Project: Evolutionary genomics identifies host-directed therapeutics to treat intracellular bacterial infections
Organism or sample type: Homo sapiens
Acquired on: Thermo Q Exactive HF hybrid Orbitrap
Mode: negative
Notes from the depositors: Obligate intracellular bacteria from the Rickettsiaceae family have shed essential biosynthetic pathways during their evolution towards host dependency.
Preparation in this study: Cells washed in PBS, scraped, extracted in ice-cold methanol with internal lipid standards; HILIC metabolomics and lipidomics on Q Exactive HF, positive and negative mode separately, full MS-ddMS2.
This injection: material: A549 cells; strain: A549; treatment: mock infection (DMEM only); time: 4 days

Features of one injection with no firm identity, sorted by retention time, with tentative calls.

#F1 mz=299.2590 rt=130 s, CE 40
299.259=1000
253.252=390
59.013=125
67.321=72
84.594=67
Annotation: The ion is C18H35O3-. Class: Fatty Acyls. Estimated probability 1.00.
Peak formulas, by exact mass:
- 299.259 C18H35O3- (precursor)
- 253.252 C17H33O-

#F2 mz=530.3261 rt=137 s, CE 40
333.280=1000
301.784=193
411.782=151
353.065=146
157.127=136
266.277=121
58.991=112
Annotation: Tentatively the lipid LPE 22:3 (C27H50NO7P, [M-H]-). Estimated probability 0.59.
Peak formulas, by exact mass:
- 333.280 C22H37O2-

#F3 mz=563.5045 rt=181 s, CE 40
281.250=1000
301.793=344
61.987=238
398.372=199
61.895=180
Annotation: The ion is C36H67O4-. This scan alone may not settle the call.

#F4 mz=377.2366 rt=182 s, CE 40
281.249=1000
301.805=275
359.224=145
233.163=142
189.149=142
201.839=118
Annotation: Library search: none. Ranked ion formulas (unconfirmed): C21H34N2O2P- 0.11. The spectrum may be mixed.

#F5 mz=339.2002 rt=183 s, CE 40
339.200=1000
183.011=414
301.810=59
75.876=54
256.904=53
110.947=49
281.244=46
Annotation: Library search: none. Ranked ion formulas (unconfirmed): C19H31O3S- 0.12.

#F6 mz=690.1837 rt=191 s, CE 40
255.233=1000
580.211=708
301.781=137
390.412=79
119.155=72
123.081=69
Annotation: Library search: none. Ranked ion formulas (unconfirmed): C39H34NO7P2- 0.30.

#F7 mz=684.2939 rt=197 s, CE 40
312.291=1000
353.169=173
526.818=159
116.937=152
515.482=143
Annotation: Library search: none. Ranked ion formulas (unconfirmed): C25H50NO20- 0.21.

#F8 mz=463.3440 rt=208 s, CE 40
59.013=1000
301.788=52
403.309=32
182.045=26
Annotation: Best ion formula, uncertain: C28H47O5-. The spectrum may be mixed.

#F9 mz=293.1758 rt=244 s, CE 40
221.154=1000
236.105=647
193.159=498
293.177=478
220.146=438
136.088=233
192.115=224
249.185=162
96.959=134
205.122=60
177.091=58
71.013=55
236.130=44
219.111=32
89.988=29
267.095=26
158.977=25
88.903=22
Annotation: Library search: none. Formula: undetermined. Losses from the precursor: CO2 to 249.185.

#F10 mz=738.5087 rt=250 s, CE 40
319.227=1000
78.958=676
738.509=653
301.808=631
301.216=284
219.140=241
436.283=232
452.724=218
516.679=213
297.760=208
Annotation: Likely the lipid PE O-36:5;O (C41H74NO8P, [M-H]-).

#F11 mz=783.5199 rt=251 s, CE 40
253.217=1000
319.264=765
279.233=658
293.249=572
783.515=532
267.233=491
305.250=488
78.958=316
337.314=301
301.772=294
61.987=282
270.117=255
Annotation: Best ion formula, uncertain: C43H76O10P-. Estimated probability 0.64.
Peak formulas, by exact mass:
- 783.515 C43H76O10P- (precursor)
- 319.264 C21H35O2-
- 293.249 C19H33O2-
- 279.233 C18H31O2-
- 267.233 C17H31O2-
- 253.217 C16H29O2-
- 78.958 O3P-

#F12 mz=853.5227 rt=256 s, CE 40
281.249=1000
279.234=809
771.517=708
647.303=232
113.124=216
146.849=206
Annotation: Best ion formula, uncertain: C46H78O12P-.
Peak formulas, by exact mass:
- 771.517 C42H76O10P-
- 281.249 C18H33O2-

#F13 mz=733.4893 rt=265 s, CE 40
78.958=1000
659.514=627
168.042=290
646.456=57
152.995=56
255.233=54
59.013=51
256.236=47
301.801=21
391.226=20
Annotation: Best ion formula, uncertain: C38H71NO10P-. What was isolated is the M+1 isotope of that ion. The spectrum may be mixed.

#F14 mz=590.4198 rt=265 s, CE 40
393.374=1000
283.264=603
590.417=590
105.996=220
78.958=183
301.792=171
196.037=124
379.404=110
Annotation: Ion C31H61NO7P-, likely [M-H]- of C31H62NO7P; structure open. Class: Glycerophospholipids. Estimated probability 0.84.
Peak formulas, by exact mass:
- 590.417 C31H61NO7P- (precursor)
- 393.374 C26H49O2-
- 283.264 C18H35O2-
- 196.037 C5H11NO5P-
- 78.958 O3P-

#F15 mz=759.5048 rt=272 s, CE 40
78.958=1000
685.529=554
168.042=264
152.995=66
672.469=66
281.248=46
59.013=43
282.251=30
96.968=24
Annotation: The ion is C40H73NO10P-. What was isolated is the M+1 isotope of that ion. The spectrum may be mixed.

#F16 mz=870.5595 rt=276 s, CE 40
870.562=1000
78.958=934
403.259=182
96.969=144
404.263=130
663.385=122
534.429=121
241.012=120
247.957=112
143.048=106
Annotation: Best ion formula, uncertain: C47H82O12P-. What was isolated is the M+1 isotope of that ion. Estimated probability 0.72.

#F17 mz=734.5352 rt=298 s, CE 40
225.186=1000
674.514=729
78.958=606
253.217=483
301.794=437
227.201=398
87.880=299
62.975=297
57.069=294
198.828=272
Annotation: Best ion formula, uncertain: C39H77NO9P-. Class: Glycerophospholipids. Estimated probability 0.81.
Peak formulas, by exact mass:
- 674.514 C37H73NO7P-
- 253.217 C16H29O2-
- 227.201 C14H27O2-
- 225.186 C14H25O2-

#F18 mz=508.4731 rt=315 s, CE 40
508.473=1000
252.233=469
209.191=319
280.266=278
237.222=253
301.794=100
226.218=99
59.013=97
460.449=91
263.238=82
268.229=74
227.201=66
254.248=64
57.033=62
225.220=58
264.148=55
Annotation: Ion C32H62NO3-, likely [M-H]- of C32H63NO3; structure open. Class: Sphingolipids. Estimated probability 0.95.
Peak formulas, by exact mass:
- 508.473 C32H62NO3- (precursor)
- 268.229 C16H30NO2-
- 263.238 C18H31O-
- 254.248 C16H32NO-
- 252.233 C16H30NO-
- 237.222 C16H29O-
- 227.201 C14H27O2-
- 209.191 C14H25O-

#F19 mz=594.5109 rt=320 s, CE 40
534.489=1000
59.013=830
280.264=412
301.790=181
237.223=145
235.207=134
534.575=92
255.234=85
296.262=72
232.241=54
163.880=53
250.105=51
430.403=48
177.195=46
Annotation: Best ion formula, uncertain: C36H68NO5-. This scan alone may not settle the call. Estimated probability 0.77.
Peak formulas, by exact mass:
- 534.489 C34H64NO3-
- 280.264 C18H34NO-
- 237.223 C16H29O-
- 235.207 C16H27O-
